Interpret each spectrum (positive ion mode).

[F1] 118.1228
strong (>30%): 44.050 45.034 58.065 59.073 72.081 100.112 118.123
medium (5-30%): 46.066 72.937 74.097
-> Likely N,N-Diethylethanolamine, CCN(CC)CCO (C6H15NO, [M+H]+). Class: Organonitrogen compounds.
Possible structures for C6H15NO [M+H]+ (probability): N,N-Diethylethanolamine, CCN(CC)CCO 80% | other 20%
Fragment ions: 118.123 = C6H16NO+ precursor | 100.112 = C6H14N+ (loss of H2O) | 74.097 = C4H12N+ (loss of C2H4O) | 72.081 = C4H10N+ (loss of C2H6O) | 58.065 = C3H8N+ (loss of C3H8O) | 46.066 = C2H8N+ (loss of C4H8O) | 45.034 = C2H5O+ (loss of C4H11N) | 44.050 = C2H6N+ (loss of C4H10O)

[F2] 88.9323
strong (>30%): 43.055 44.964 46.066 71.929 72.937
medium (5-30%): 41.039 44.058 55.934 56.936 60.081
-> Likely iron adduct ion: FeHO2+.

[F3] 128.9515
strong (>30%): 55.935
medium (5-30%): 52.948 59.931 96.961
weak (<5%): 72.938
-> Reads as inorganic or metal-containing ion.

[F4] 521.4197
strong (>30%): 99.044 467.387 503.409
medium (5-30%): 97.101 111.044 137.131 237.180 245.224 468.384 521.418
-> Losses from the precursor: H2O to 503.409, 3 H2O to 467.387. Fragments with one fitting formula: 111.044 C6H7O2+, 97.101 C7H13+.

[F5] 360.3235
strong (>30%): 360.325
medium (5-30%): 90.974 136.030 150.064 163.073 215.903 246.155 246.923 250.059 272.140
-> Unassigned.

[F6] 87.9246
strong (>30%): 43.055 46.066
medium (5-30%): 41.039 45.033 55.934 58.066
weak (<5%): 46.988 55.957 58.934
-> No annotation.

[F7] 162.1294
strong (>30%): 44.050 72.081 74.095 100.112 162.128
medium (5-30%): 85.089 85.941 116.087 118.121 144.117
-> Losses from the precursor: C2H6O to 116.087. Fragments with one fitting formula: 72.081 C4H10N+, 44.050 C2H6N+.

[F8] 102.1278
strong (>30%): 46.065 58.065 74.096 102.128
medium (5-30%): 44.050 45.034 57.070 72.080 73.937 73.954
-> Likely Triethylamine, CCN(CC)CC (C6H15N, [M+H]+). Class: Organonitrogen compounds.
Possible structures for C6H15N [M+H]+ (probability): Triethylamine, CCN(CC)CC 79% | other 21%
Fragment ions: 102.128 = C6H16N+ precursor | 74.096 = C4H12N+ (loss of C2H4) | 58.065 = C3H8N+ (loss of C3H8) | 57.070 = C4H9+ (loss of C2H7N) | 46.065 = C2H8N+ (loss of C4H8) | 44.050 = C2H6N+ (loss of C4H10)

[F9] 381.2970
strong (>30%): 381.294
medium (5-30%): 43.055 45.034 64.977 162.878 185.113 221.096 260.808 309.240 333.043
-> Fragments with one fitting formula: 45.034 C2H5O+, 43.055 C3H7+.

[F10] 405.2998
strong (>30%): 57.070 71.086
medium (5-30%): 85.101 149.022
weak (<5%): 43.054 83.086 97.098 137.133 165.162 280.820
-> Likely formula C25H40O4 ([M+H]+, ion C25H41O4+). Class: Benzene and substituted derivatives.
Possible structures for C25H40O4 [M+H]+ (probability): 1-O-heptyl 2-O-(8-methylnonyl) benzene-1,2-dicarboxylate, CCCCCCCOC(=O)c1ccccc1C(=O)OCCCCCCCC(C)C 20% | CC(C)CCCCCCCOC(=O)c1ccccc1C(=O)OCCCCC(C)C (in silico) 10% | CC(C)CCCCCCOC(=O)c1ccccc1C(=O)OCCCCCC(C)C 5% | CCCCCCCCCCOC(=O)c1ccccc1C(=O)OC(C(C)C)C(C)C 4% | other 61%
Fragment ions: 149.022 = C8H5O3+ | 85.101 = C6H13+ | 83.086 = C6H11+ | 71.086 = C5H11+ | 57.070 = C4H9+

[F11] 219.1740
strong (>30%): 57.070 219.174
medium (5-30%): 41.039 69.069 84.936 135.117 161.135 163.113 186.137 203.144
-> Best ion formula, uncertain: C15H23O+. This spectrum alone may not be enough to confirm it.
Possible structures for C15H22O [M+H]+ (probability): 3,5-Di-tert-butylbenzaldehyde, CC(C)(C)c1cc(C=O)cc(C(C)(C)C)c1 36% | other 64%
Fragment ions: 219.174 = C15H23O+ precursor | 203.144 = C14H19O+ (loss of CH4) | 135.117 = C10H15+ (loss of C5H8O) | 69.069 = C5H9+ | 57.070 = C4H9+ | 41.039 = C3H5+

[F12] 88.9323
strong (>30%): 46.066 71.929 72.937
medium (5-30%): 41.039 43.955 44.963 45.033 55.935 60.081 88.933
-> Likely iron adduct ion: FeHO2+.

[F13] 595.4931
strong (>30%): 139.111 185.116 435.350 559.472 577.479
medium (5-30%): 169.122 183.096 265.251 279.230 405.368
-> Best ion formula, uncertain: C36H67O6+.
Fragment ions: 577.479 = C36H65O5+ (loss of H2O) | 559.472 = C36H63O4+ (loss of 2 H2O) | 279.230 = C18H31O2+ | 265.251 = C18H33O+ | 185.116 = C10H17O3+ | 169.122 = C10H17O2+ | 139.111 = C9H15O+

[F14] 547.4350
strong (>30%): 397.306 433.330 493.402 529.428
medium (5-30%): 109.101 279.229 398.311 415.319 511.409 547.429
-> Losses from the precursor: 3 H2O to 493.402. Fragments with one fitting formula: 109.101 C8H13+.

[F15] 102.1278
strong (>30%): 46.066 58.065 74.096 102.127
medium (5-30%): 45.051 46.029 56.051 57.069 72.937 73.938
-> Likely Triethylamine, CCN(CC)CC (C6H15N, [M+H]+). Class: Organonitrogen compounds.
Possible structures for C6H15N [M+H]+ (probability): Triethylamine, CCN(CC)CC 79% | other 21%
Fragment ions: 102.127 = C6H16N+ precursor | 74.096 = C4H12N+ (loss of C2H4) | 58.065 = C3H8N+ (loss of C3H8) | 57.069 = C4H9+ (loss of C2H7N) | 46.066 = C2H8N+ (loss of C4H8)

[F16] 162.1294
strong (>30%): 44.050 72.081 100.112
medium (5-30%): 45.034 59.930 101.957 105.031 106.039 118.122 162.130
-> Fragments with one fitting formula: 100.112 C6H14N+, 44.050 C2H6N+.

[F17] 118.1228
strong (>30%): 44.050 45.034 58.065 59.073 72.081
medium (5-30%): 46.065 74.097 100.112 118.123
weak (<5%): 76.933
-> Likely N,N-Diethylethanolamine, CCN(CC)CCO (C6H15NO, [M+H]+). Class: Organonitrogen compounds.
Possible structures for C6H15NO [M+H]+ (probability): N,N-Diethylethanolamine, CCN(CC)CCO 80% | other 20%
Fragment ions: 118.123 = C6H16NO+ precursor | 100.112 = C6H14N+ (loss of H2O) | 74.097 = C4H12N+ (loss of C2H4O) | 72.081 = C4H10N+ (loss of C2H6O) | 58.065 = C3H8N+ (loss of C3H8O) | 46.065 = C2H8N+ (loss of C4H8O) | 45.034 = C2H5O+ (loss of C4H11N) | 44.050 = C2H6N+ (loss of C4H10O)

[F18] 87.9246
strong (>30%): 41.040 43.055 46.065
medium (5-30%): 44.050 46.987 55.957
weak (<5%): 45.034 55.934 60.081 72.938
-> No annotation.

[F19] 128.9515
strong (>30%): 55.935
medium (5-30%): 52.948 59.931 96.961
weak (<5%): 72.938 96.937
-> Reads as inorganic or metal-containing ion.

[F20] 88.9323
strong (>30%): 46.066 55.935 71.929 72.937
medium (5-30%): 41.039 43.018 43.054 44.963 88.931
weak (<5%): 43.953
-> Likely iron adduct ion: FeHO2+.

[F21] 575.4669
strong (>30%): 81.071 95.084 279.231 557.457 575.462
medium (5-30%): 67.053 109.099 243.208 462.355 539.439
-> Losses from the precursor: H2O to 557.457. Fragments with one fitting formula: 67.053 C5H7+.

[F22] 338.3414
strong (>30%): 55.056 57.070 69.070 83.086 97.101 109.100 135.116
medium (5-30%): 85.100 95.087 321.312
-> Tentatively the lipid FA 22:1 amide (C22H43NO, [M+H]+).
Fragment ions: 135.116 = C10H15+ | 109.100 = C8H13+ | 97.101 = C7H13+ | 85.100 = C6H13+ | 83.086 = C6H11+ | 69.070 = C5H9+ | 57.070 = C4H9+

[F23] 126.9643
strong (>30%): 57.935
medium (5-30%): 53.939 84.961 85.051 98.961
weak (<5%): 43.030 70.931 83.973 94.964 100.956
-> Reads as inorganic or metal-containing ion.

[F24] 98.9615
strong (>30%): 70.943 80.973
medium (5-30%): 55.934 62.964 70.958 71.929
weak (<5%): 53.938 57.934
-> Reads as inorganic or metal-containing ion.

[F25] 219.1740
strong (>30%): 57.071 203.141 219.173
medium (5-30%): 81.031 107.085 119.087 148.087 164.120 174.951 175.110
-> Best ion formula, uncertain: C15H23O+. This spectrum alone may not be enough to confirm it.
Possible structures for C15H22O [M+H]+ (probability): 3,5-Di-tert-butylbenzaldehyde, CC(C)(C)c1cc(C=O)cc(C(C)(C)C)c1 30% | other 70%
Fragment ions: 219.173 = C15H23O+ precursor | 175.110 = C12H15O+ (loss of C3H8) | 107.085 = C8H11+ | 57.071 = C4H9+

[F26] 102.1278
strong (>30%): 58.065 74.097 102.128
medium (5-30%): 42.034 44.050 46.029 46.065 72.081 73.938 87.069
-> Likely Triethylamine, CCN(CC)CC (C6H15N, [M+H]+). Class: Organonitrogen compounds.
Possible structures for C6H15N [M+H]+ (probability): Triethylamine, CCN(CC)CC 80% | other 20%
Fragment ions: 102.128 = C6H16N+ precursor | 74.097 = C4H12N+ (loss of C2H4) | 72.081 = C4H10N+ (loss of C2H6) | 58.065 = C3H8N+ (loss of C3H8) | 46.065 = C2H8N+ (loss of C4H8) | 44.050 = C2H6N+ (loss of C4H10)

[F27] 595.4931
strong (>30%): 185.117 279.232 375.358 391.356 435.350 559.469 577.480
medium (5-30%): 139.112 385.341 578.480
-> Likely formula C36H66O6 ([M+H]+, ion C36H67O6+).
Fragment ions: 577.480 = C36H65O5+ (loss of H2O) | 559.469 = C36H63O4+ (loss of 2 H2O) | 391.356 = C26H47O2+ | 279.232 = C18H31O2+ | 185.117 = C10H17O3+ | 139.112 = C9H15O+

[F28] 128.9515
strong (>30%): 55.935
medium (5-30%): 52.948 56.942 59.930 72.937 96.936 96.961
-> Reads as inorganic or metal-containing ion.

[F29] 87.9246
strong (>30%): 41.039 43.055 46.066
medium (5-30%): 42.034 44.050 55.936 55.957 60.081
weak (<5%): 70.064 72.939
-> Unknown.

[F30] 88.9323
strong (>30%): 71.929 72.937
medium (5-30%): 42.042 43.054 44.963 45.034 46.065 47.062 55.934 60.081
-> Reads as inorganic or metal-containing ion.

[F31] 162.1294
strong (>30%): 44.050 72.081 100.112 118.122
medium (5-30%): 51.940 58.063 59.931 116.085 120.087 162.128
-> Fragments with one fitting formula: 100.112 C6H14N+, 44.050 C2H6N+.

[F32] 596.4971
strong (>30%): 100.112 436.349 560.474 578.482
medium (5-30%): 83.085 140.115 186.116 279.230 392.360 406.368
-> Losses from the precursor: 2 H2O to 560.474. Fragments with one fitting formula: 100.112 C6H14N+, 83.085 C6H11+.

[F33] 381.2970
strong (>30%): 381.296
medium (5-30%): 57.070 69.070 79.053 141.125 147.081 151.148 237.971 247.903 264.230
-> Fragments with one fitting formula: 151.148 C11H19+, 79.053 C6H7+, 69.070 C5H9+, 57.070 C4H9+.

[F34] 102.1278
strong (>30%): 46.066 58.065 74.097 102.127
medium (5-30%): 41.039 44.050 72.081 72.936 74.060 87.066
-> Likely Triethylamine, CCN(CC)CC (C6H15N, [M+H]+). Class: Organonitrogen compounds.
Possible structures for C6H15N [M+H]+ (probability): Triethylamine, CCN(CC)CC 80% | other 20%
Fragment ions: 102.127 = C6H16N+ precursor | 74.097 = C4H12N+ (loss of C2H4) | 72.081 = C4H10N+ (loss of C2H6) | 58.065 = C3H8N+ (loss of C3H8) | 46.066 = C2H8N+ (loss of C4H8) | 44.050 = C2H6N+ (loss of C4H10) | 41.039 = C3H5+ (loss of C3H11N)

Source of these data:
Species: Homo sapiens
Acquired on: 6545 Q-TOF LC/MS
Dataset: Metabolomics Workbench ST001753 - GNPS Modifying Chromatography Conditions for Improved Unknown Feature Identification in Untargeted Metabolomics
